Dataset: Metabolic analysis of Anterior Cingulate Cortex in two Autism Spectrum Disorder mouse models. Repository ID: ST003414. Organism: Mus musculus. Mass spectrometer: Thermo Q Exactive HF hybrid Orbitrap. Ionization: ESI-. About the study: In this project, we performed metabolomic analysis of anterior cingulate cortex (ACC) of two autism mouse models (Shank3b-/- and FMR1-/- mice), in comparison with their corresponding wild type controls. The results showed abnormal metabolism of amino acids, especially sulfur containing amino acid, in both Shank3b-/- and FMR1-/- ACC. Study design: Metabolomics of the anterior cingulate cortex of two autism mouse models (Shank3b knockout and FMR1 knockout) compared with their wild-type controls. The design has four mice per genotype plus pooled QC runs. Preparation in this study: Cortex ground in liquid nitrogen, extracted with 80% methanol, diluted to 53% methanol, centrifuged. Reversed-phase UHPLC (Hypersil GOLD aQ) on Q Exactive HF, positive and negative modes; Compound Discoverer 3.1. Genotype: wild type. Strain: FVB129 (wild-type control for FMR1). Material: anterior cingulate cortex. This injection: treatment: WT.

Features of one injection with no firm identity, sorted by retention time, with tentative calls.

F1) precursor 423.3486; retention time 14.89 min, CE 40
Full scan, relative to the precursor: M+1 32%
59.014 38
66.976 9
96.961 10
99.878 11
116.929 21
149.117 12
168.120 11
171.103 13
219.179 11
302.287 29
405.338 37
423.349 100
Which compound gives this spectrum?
Tentative composition C26H47O4-.

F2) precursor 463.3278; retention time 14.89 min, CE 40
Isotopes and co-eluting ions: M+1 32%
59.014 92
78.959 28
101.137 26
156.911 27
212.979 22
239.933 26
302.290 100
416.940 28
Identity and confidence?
Tentative composition C24H47O8-. This scan alone may not settle the call.

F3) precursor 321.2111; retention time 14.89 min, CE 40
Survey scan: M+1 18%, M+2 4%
76.970 4 CHO2S-
96.960 99 HO4S-
303.182 4
321.212 100 C16H33O4S- (precursor)
Annotation?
Tentative composition C16H33O4S-. Class: Organic sulfuric acids and derivatives.
Candidates for C16H34O4S [M-H]-, with the chance of each: Hexadecyl sulfate, CCCCCCCCCCCCCCCCOS(=O)(=O)O: 0.09; 7-methylpentadecyl hydrogen sulfate, CCCCCCCCC(C)CCCCCCOS(=O)(=O)O: 0.07; 2-hexyldecyl hydrogen sulfate, CCCCCCCCC(CCCCCC)COS(=O)(=O)O: 0.07; none of these: 0.77

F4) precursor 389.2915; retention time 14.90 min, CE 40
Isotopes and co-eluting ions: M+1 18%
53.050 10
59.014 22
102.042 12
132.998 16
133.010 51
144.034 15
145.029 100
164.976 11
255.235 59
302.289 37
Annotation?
Tentative composition C21H41O6-.

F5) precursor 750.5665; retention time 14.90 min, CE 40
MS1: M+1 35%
66.016 2
78.959 10 O3P-
98.912 2
136.851 3
149.125 3
152.997 5 C3H6O5P-
224.069 3
255.234 100 C16H31O2-
255.265 5
302.299 3
304.892 3
480.311 54 C23H47NO7P-
643.574 3
Annotation?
Tentative composition C40H81NO9P-. Class: Glycerophospholipids.

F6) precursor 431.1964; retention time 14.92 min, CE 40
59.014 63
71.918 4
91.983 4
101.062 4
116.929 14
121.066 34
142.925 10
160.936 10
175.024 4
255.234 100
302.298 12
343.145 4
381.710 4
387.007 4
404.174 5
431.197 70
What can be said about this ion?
No confident match or formula.

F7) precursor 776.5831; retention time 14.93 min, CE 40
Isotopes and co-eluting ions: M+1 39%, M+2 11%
78.959 17 O3P-
152.996 6 C3H6O5P-
168.043 2
224.070 9 C7H15NO5P-
255.234 84 C16H31O2-
281.249 98 C18H33O2-
506.326 100 C25H49NO7P-
Annotation?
Tentative composition C42H83NO9P-.

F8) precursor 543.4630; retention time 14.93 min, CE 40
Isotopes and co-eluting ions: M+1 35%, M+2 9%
148.053 3
224.156 3
243.084 3
255.234 100 C16H31O2-
256.237 5
302.284 5
457.373 3
Best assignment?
Tentative composition C32H63O6-. This scan alone may not settle the call.

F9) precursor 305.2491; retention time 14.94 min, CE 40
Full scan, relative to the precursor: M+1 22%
59.014 2 C2H3O2-
261.258 1
287.238 1 C20H31O- (loss of H2O)
302.293 1
305.249 100 C20H33O2- (precursor)
Annotation?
Ion C20H33O2-, likely [M-H]- of C20H34O2; structure open. Class: Fatty Acyls.

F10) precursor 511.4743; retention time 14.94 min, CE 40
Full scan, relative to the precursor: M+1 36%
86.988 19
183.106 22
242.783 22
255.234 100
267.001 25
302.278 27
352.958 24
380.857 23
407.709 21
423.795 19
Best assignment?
The ion is C32H63O4-. Much of the strong signal is not assigned to this ion.

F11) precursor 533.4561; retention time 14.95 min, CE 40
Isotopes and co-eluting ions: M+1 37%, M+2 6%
255.234 100 C16H31O2-
533.456 64 C32H62NaO4- (precursor)
Identity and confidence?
Tentative composition C32H62NaO4-. Another ion of the same compound would help confirm this.

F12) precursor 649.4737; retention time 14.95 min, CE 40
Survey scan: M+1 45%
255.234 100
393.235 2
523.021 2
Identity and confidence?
Candidate ion formulas, none certain: C35H71O6P2- (76% of fragment height).

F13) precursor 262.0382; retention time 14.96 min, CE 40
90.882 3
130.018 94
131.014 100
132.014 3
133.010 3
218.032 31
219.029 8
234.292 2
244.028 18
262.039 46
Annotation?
Reads as metal adduct ion.

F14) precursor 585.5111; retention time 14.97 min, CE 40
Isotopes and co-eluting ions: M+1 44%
81.956 5
255.234 100 C16H31O2-
302.282 16
336.283 7
Which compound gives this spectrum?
Tentative composition C35H69O6-. Class: Glycerolipids.

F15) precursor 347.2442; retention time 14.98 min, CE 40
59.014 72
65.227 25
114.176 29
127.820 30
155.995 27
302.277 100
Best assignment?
Tentative composition C18H35O6-. This scan alone may not settle the call. Much of the strong signal is not assigned to this ion.

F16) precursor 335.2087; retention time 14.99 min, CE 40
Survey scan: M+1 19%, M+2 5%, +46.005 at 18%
60.975 5
74.991 2
76.970 3
90.986 7
94.981 1
108.997 17
134.994 8 C3H3O6-
136.974 4 C2HO7- (loss of C14H30)
149.010 3 C4H5O6- (loss of C12H26O)
150.989 1
161.010 2
165.005 8 C4H5O7- (loss of C12H26)
287.151 9 C14H23O6- (loss of C2H8O)
303.182 62 C15H27O6- (loss of CH4O)
304.184 2
319.177 3 C15H27O7- (loss of CH4)
321.193 7 C15H29O7- (loss of CH2)
335.208 100 C16H31O7- (precursor)
What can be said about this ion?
Tentative composition C16H31O7-. Another ion of the same compound would help confirm this.

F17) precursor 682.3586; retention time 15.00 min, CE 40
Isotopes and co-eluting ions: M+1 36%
64.048 5
78.959 65 O3P-
94.917 6
96.970 7 H2O4P-
133.956 6
135.841 6
152.996 100 C3H6O5P-
209.018 6
283.266 39 C18H35O2-
302.276 9
302.311 9
319.803 7
437.267 58 C21H42O7P-
545.885 7
595.329 17
649.682 7
682.358 25 C31H57NO13P- (precursor)
Best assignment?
A weak lead: PS 24:1;O, C30H56NO11P, [M+HCOO]-. Another ion of the same compound would help confirm this.

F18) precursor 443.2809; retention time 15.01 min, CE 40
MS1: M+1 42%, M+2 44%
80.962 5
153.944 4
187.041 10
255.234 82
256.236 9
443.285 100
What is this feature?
Candidate ion formulas, none certain: C27H39O5- (63% of fragment height).

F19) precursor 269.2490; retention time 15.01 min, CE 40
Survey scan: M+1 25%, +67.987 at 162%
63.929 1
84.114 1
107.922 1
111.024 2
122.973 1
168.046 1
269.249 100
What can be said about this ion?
Tentative composition C17H33O2-. This scan alone may not settle the call.

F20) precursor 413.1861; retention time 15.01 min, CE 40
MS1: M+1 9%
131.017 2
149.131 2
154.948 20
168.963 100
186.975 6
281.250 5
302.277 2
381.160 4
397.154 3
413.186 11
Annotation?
Candidate ion formulas, none certain: C17H33O9S- (44% of fragment height).

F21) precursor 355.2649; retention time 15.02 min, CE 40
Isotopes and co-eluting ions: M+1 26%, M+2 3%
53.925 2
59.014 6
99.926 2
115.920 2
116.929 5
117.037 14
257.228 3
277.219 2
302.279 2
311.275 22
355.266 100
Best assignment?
Neutral losses: CO2 to 311.275.

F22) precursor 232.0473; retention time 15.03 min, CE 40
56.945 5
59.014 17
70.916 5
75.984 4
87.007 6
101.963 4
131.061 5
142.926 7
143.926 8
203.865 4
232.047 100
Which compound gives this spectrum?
Reads as inorganic or metal-containing ion.
